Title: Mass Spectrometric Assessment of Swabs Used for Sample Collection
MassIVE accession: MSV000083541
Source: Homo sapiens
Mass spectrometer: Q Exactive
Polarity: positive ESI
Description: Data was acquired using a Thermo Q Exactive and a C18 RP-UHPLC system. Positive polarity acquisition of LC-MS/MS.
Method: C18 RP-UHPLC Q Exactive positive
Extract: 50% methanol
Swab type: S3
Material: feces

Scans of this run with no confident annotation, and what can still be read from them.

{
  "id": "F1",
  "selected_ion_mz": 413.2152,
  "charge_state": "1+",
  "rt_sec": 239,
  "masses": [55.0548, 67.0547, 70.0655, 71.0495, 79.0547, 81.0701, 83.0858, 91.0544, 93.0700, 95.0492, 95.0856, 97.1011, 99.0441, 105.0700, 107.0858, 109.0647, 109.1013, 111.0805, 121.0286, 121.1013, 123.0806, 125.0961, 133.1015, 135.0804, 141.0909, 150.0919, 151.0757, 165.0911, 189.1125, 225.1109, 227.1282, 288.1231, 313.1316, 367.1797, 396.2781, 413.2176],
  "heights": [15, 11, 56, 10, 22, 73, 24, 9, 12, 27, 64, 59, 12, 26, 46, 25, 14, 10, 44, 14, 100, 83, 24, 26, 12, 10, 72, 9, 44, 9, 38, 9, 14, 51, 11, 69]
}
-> Fragments with one fitting formula: 150.0919 C9H12NO+, 141.0909 C8H13O2+, 135.0804 C9H11O+, 133.1015 C10H13+, 125.0961 C8H13O+, 123.0806 C8H11O+, 121.1013 C9H13+, 111.0805 C7H11O+, 109.1013 C8H13+, 109.0647 C7H9O+, 107.0858 C8H11+, 105.0700 C8H9+, 99.0441 C5H7O2+, 97.1011 C7H13+, 95.0856 C7H11+, 95.0492 C6H7O+, 93.0700 C7H9+, 91.0544 C7H7+, 83.0858 C6H11+, 81.0701 C6H9+, 79.0547 C6H7+, 71.0495 C4H7O+, 70.0655 C4H8N+, 67.0547 C5H7+, 55.0548 C4H7+. Possible markers: 70.0655 (proline immonium).

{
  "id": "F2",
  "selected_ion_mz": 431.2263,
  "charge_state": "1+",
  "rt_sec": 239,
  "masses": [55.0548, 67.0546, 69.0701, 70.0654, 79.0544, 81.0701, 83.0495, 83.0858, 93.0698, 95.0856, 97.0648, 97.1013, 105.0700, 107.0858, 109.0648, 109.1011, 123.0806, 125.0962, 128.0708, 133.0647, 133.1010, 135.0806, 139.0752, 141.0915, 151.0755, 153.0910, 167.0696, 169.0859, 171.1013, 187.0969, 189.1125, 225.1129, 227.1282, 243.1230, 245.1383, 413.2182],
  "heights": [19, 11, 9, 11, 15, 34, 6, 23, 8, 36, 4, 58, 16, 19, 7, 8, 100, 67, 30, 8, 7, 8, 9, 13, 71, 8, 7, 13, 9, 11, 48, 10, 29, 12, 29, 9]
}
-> Fragments with one fitting formula: 141.0915 C8H13O2+, 135.0806 C9H11O+, 133.1010 C10H13+, 128.0708 C6H10NO2+, 125.0962 C8H13O+, 123.0806 C8H11O+, 109.1011 C8H13+, 109.0648 C7H9O+, 107.0858 C8H11+, 105.0700 C8H9+, 97.1013 C7H13+, 95.0856 C7H11+, 93.0698 C7H9+, 83.0858 C6H11+, 83.0495 C5H7O+, 81.0701 C6H9+, 79.0544 C6H7+, 70.0654 C4H8N+, 69.0701 C5H9+, 67.0546 C5H7+, 55.0548 C4H7+. Formula candidates: C20H32N4NaO5+ (score 0.12, explains 100%).

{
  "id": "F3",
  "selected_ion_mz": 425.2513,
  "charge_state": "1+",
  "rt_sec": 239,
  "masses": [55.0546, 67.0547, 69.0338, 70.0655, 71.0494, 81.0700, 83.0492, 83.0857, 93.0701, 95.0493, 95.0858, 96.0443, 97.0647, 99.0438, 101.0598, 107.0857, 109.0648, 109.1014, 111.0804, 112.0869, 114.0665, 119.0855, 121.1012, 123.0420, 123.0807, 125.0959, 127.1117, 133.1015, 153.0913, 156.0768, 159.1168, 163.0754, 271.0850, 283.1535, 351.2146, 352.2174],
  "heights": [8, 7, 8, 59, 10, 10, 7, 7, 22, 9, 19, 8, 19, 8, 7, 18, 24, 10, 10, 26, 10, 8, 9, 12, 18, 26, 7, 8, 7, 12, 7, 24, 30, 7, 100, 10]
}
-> Fragments with one fitting formula: 159.1168 C12H15+, 156.0768 C6H10N3O2+, 133.1015 C10H13+, 127.1117 C8H15O+, 123.0807 C8H11O+, 121.1012 C9H13+, 119.0855 C9H11+, 114.0665 C4H8N3O+, 112.0869 C5H10N3+, 111.0804 C7H11O+, 109.1014 C8H13+, 109.0648 C7H9O+, 107.0857 C8H11+, 101.0598 C5H9O2+, 97.0647 C6H9O+, 96.0443 C5H6NO+, 95.0858 C7H11+, 95.0493 C6H7O+, 93.0701 C7H9+, 83.0857 C6H11+, 83.0492 C5H7O+, 81.0700 C6H9+, 71.0494 C4H7O+, 70.0655 C4H8N+, 69.0338 C4H5O+, 67.0547 C5H7+, 55.0546 C4H7+. Possible markers: 70.0655 (proline immonium).

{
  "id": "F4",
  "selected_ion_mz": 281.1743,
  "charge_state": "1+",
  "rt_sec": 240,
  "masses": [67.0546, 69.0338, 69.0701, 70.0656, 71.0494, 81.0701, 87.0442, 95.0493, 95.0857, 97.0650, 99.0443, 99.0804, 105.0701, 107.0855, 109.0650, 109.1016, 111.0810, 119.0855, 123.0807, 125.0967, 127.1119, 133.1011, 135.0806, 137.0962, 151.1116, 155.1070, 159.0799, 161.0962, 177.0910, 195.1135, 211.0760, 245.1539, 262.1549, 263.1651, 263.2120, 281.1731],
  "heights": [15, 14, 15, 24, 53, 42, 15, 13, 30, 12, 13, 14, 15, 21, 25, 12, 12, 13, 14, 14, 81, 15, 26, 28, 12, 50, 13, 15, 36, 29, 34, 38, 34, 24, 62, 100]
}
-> Neutral losses: H2O to 263.1651, 2 H2O to 245.1539. Fragments with one fitting formula: 155.1070 C9H15O2+, 137.0962 C9H13O+, 135.0806 C9H11O+, 133.1011 C10H13+, 127.1119 C8H15O+, 125.0967 C8H13O+, 123.0807 C8H11O+, 119.0855 C9H11+, 111.0810 C7H11O+, 109.1016 C8H13+, 109.0650 C7H9O+, 107.0855 C8H11+, 105.0701 C8H9+, 99.0804 C6H11O+, 99.0443 C5H7O2+, 97.0650 C6H9O+, 95.0857 C7H11+, 95.0493 C6H7O+, 87.0442 C4H7O2+, 81.0701 C6H9+, 71.0494 C4H7O+, 70.0656 C4H8N+, 69.0701 C5H9+, 69.0338 C4H5O+, 67.0546 C5H7+. Possible markers: 70.0656 (proline immonium).

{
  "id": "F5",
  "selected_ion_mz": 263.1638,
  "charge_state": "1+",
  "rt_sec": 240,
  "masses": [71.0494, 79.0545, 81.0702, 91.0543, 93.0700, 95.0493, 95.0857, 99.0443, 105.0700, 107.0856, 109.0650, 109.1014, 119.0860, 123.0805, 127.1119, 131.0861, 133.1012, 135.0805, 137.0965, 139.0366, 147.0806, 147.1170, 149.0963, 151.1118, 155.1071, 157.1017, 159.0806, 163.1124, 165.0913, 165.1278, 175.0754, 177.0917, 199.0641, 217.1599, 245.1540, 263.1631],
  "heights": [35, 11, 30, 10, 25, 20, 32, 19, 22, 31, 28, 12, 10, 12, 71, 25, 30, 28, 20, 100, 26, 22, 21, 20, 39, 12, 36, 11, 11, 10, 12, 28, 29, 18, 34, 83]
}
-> Ion formula C16H23O3+; adduct and structure open. Confidence 1.00.
Peak assignments: 71.0494 C4H7O+ | 79.0545 C6H7+ | 81.0702 C6H9+ | 91.0543 C7H7+ | 93.0700 C7H9+ | 95.0493 C6H7O+ | 95.0857 C7H11+ | 99.0443 C5H7O2+ | 105.0700 C8H9+ | 107.0856 C8H11+ | 109.0650 C7H9O+ | 109.1014 C8H13+ | 119.0860 C9H11+ | 123.0805 C8H11O+ | 127.1119 C8H15O+ | 131.0861 C10H11+ | 133.1012 C10H13+ | 135.0805 C9H11O+ | 137.0965 C9H13O+ | 147.0806 C10H11O+ | 147.1170 C11H15+ | 149.0963 C10H13O+ | 151.1118 C10H15O+ | 155.1071 C9H15O2+ | 157.1017 C12H13+ | 159.0806 C11H11O+ | 163.1124 C11H15O+ | 165.0913 C10H13O2+ | 165.1278 C11H17O+ | 175.0754 C11H11O2+ | 177.0917 C11H13O2+ | 217.1599 C15H21O+ | 245.1540 C16H21O2+ | 263.1631 C16H23O3+ precursor

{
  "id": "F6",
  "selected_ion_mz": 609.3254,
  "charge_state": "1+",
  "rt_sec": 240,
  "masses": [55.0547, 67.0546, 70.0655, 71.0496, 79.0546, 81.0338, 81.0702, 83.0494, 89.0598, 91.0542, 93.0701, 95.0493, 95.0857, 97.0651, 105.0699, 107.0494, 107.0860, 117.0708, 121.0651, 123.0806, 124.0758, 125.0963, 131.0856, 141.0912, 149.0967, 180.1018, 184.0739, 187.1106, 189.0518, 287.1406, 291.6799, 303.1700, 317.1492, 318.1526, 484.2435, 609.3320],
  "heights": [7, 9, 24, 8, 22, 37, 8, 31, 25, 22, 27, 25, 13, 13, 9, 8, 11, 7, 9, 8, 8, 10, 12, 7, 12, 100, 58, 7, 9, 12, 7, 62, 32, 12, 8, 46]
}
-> Fragments with one fitting formula: 149.0967 C10H13O+, 141.0912 C8H13O2+, 131.0856 C10H11+, 125.0963 C8H13O+, 124.0758 C7H10NO+, 123.0806 C8H11O+, 121.0651 C8H9O+, 107.0860 C8H11+, 107.0494 C7H7O+, 105.0699 C8H9+, 97.0651 C6H9O+, 95.0857 C7H11+, 95.0493 C6H7O+, 93.0701 C7H9+, 91.0542 C7H7+, 89.0598 C4H9O2+, 83.0494 C5H7O+, 81.0702 C6H9+, 81.0338 C5H5O+, 79.0546 C6H7+, 71.0496 C4H7O+, 70.0655 C4H8N+, 67.0546 C5H7+, 55.0547 C4H7+. Possible markers: 91.0542 (benzyl or tropylium), 89.0598 (polyethylene glycol unit), 70.0655 (proline immonium).

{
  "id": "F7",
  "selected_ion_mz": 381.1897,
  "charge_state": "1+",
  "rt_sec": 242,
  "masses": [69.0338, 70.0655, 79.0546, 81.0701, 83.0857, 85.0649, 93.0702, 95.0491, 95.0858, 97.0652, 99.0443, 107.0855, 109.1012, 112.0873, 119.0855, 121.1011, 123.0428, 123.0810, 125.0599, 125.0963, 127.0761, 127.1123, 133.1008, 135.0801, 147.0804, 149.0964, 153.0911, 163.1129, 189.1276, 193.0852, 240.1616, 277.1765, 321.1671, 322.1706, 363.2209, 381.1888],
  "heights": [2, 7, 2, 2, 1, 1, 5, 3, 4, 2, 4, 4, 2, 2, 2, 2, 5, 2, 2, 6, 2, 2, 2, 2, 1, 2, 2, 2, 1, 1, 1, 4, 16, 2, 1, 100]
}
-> Fragments with one fitting formula: 149.0964 C10H13O+, 133.1008 C10H13+, 127.1123 C8H15O+, 127.0761 C7H11O2+, 125.0963 C8H13O+, 125.0599 C7H9O2+, 123.0810 C8H11O+, 121.1011 C9H13+, 119.0855 C9H11+, 112.0873 C5H10N3+, 109.1012 C8H13+, 107.0855 C8H11+, 99.0443 C5H7O2+, 97.0652 C6H9O+, 95.0858 C7H11+, 95.0491 C6H7O+, 93.0702 C7H9+, 85.0649 C5H9O+, 83.0857 C6H11+, 81.0701 C6H9+, 79.0546 C6H7+, 70.0655 C4H8N+, 69.0338 C4H5O+. Possible markers: 70.0655 (proline immonium).

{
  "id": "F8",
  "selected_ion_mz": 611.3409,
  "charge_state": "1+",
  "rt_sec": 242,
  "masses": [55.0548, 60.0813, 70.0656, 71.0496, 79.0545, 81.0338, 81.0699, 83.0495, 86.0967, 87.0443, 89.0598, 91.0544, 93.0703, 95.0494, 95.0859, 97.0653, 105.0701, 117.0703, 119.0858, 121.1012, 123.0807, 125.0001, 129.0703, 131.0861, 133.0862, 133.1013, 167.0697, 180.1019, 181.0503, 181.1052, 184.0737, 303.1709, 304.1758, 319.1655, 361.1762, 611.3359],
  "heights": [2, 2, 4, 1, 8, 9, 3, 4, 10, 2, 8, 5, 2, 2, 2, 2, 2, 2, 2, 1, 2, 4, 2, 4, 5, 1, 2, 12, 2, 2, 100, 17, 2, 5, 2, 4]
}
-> Fragments with one fitting formula: 133.0862 C6H13O3+, 89.0598 C4H9O2+, 86.0967 C5H12N+, 81.0338 C5H5O+, 79.0545 C6H7+.

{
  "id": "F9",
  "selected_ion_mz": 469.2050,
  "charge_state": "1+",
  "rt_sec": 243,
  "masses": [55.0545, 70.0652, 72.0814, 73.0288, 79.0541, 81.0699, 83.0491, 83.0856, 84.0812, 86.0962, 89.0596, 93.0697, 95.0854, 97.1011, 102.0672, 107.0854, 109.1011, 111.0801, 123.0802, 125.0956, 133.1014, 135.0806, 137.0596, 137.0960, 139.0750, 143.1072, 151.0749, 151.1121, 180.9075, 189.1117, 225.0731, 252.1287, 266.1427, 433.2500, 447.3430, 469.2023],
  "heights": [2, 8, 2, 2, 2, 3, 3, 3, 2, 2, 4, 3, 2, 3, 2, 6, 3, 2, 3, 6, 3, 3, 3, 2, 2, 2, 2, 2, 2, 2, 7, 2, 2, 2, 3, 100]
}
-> Fragments with one fitting formula: 151.1121 C10H15O+, 143.1072 C8H15O2+, 135.0806 C9H11O+, 133.1014 C10H13+, 109.1011 C8H13+, 107.0854 C8H11+, 97.1011 C7H13+, 95.0854 C7H11+, 93.0697 C7H9+, 89.0596 C4H9O2+, 86.0962 C5H12N+, 84.0812 C5H10N+, 83.0856 C6H11+, 83.0491 C5H7O+, 81.0699 C6H9+, 79.0541 C6H7+, 73.0288 C3H5O2+, 72.0814 C4H10N+, 70.0652 C4H8N+, 55.0545 C4H7+. Possible markers: 89.0596 (polyethylene glycol unit), 86.0962 (leucine or isoleucine immonium), 84.0812 (lysine or pipecolate immonium).

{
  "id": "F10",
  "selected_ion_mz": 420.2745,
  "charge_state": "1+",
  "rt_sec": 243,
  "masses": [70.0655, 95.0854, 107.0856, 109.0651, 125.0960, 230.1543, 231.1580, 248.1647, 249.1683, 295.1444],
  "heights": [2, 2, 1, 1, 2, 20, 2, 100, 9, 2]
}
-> Best ion formula, uncertain: C24H38NO5+. This ion alone may not settle the call. Confidence 0.55.
Peak assignments: 230.1543 C15H20NO+ | 248.1647 C15H22NO2+

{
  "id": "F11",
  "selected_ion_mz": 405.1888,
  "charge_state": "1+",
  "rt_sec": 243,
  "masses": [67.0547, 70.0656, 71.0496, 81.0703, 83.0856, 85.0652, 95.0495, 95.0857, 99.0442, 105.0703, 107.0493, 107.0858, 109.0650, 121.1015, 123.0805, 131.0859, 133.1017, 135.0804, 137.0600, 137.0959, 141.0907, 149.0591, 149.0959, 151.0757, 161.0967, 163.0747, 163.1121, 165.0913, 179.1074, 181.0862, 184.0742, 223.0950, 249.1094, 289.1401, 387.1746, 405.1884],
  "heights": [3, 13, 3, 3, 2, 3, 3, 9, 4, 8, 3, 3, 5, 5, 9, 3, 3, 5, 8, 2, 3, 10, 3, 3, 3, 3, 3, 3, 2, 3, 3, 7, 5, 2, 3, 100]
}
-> Fragments with one fitting formula: 163.1121 C11H15O+, 135.0804 C9H11O+, 133.1017 C10H13+, 131.0859 C10H11+, 123.0805 C8H11O+, 121.1015 C9H13+, 109.0650 C7H9O+, 107.0858 C8H11+, 107.0493 C7H7O+, 105.0703 C8H9+, 99.0442 C5H7O2+, 95.0857 C7H11+, 95.0495 C6H7O+, 85.0652 C5H9O+, 83.0856 C6H11+, 81.0703 C6H9+, 71.0496 C4H7O+, 70.0656 C4H8N+, 67.0547 C5H7+. Possible markers: 70.0656 (proline immonium).

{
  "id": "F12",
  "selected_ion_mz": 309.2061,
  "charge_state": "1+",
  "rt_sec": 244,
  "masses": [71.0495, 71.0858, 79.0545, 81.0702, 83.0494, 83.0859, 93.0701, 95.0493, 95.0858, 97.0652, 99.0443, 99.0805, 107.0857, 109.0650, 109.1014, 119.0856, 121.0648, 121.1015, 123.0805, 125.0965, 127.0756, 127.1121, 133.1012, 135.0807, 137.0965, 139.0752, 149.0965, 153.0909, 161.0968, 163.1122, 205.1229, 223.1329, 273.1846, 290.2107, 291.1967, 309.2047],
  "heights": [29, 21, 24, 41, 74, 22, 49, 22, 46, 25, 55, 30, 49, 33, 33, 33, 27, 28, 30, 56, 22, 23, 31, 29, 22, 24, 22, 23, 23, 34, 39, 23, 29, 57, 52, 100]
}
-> Neutral losses: H2O to 291.1967, 2 H2O to 273.1846. Fragments with one fitting formula: 163.1122 C11H15O+, 149.0965 C10H13O+, 137.0965 C9H13O+, 135.0807 C9H11O+, 133.1012 C10H13+, 127.1121 C8H15O+, 127.0756 C7H11O2+, 125.0965 C8H13O+, 123.0805 C8H11O+, 121.1015 C9H13+, 121.0648 C8H9O+, 119.0856 C9H11+, 109.1014 C8H13+, 109.0650 C7H9O+, 107.0857 C8H11+, 99.0805 C6H11O+, 99.0443 C5H7O2+, 97.0652 C6H9O+, 95.0858 C7H11+, 95.0493 C6H7O+, 93.0701 C7H9+, 83.0859 C6H11+, 83.0494 C5H7O+, 81.0702 C6H9+, 79.0545 C6H7+, 71.0858 C5H11+, 71.0495 C4H7O+.

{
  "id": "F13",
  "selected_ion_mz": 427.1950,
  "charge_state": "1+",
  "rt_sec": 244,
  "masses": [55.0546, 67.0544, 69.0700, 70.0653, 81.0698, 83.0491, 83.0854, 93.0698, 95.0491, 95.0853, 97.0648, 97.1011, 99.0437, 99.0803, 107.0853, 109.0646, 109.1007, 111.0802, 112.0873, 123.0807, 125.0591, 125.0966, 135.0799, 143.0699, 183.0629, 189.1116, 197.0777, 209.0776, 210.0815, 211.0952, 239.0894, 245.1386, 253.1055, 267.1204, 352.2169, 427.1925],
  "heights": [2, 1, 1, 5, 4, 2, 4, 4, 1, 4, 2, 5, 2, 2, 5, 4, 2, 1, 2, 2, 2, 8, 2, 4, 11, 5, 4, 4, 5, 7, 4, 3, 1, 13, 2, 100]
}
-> Fragments with one fitting formula: 125.0966 C8H13O+, 123.0807 C8H11O+, 112.0873 C5H10N3+, 109.1007 C8H13+, 109.0646 C7H9O+, 107.0853 C8H11+, 99.0803 C6H11O+, 97.1011 C7H13+, 97.0648 C6H9O+, 95.0853 C7H11+, 95.0491 C6H7O+, 93.0698 C7H9+, 83.0854 C6H11+, 83.0491 C5H7O+, 81.0698 C6H9+, 70.0653 C4H8N+, 69.0700 C5H9+, 67.0544 C5H7+, 55.0546 C4H7+. Possible markers: 70.0653 (proline immonium).

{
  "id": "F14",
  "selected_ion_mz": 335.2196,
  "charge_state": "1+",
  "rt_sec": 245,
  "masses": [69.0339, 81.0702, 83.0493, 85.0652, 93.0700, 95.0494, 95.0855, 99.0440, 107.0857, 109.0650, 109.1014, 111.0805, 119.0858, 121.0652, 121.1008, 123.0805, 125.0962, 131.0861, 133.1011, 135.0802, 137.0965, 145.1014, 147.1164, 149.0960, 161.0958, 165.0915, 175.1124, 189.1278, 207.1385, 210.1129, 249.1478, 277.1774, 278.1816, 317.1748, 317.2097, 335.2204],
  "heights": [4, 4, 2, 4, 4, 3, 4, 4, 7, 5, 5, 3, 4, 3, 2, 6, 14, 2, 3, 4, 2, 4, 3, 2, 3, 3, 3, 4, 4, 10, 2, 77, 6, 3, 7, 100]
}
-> Ion C18H32NaO4+, likely [M+Na]+ of C18H32O4; structure open. This scan alone may not settle the call. Confidence 0.90.
Peak assignments: 69.0339 C4H5O+ | 81.0702 C6H9+ | 85.0652 C5H9O+ | 93.0700 C7H9+ | 95.0494 C6H7O+ | 95.0855 C7H11+ | 99.0440 C5H7O2+ | 107.0857 C8H11+ | 109.0650 C7H9O+ | 109.1014 C8H13+ | 111.0805 C7H11O+ | 119.0858 C9H11+ | 123.0805 C8H11O+ | 125.0962 C8H13O+ | 133.1011 C10H13+ | 135.0802 C9H11O+ | 145.1014 C11H13+ | 161.0958 C11H13O+ | 207.1385 C13H19O2+ | 277.1774 C15H26NaO3+ | 317.2097 C18H30NaO3+ | 335.2204 C18H32NaO4+ precursor

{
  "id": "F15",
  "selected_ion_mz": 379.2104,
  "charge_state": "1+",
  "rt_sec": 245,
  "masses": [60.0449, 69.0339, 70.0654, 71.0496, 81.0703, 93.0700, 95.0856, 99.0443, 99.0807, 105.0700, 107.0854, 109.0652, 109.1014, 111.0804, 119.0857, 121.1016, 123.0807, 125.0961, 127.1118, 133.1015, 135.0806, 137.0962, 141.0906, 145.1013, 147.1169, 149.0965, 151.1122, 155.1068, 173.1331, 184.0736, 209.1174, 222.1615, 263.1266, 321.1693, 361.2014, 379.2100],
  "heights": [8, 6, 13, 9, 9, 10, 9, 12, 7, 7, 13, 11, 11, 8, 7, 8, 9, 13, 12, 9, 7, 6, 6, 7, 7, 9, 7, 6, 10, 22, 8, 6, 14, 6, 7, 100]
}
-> Neutral losses: H2O to 361.2014. Fragments with one fitting formula: 173.1331 C13H17+, 155.1068 C9H15O2+, 151.1122 C10H15O+, 149.0965 C10H13O+, 147.1169 C11H15+, 145.1013 C11H13+, 137.0962 C9H13O+, 135.0806 C9H11O+, 133.1015 C10H13+, 127.1118 C8H15O+, 125.0961 C8H13O+, 123.0807 C8H11O+, 121.1016 C9H13+, 119.0857 C9H11+, 111.0804 C7H11O+, 109.1014 C8H13+, 109.0652 C7H9O+, 107.0854 C8H11+, 105.0700 C8H9+, 99.0807 C6H11O+, 99.0443 C5H7O2+, 95.0856 C7H11+, 93.0700 C7H9+, 81.0703 C6H9+, 71.0496 C4H7O+, 70.0654 C4H8N+, 69.0339 C4H5O+, 60.0449 C2H6NO+. Possible markers: 70.0654 (proline immonium).
